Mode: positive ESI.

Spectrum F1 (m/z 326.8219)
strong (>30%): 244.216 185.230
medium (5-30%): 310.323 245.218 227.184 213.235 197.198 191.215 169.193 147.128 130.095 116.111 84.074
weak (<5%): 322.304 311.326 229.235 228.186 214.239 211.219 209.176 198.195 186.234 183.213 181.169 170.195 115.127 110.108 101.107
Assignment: Unassigned. Retention time: 2.4 min.

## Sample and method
Acquired on: maXis
Run type: blank
Method: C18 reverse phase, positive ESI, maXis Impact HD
Data set: HMP cultures full set
Tags: bacteria, cultures, gut
MassIVE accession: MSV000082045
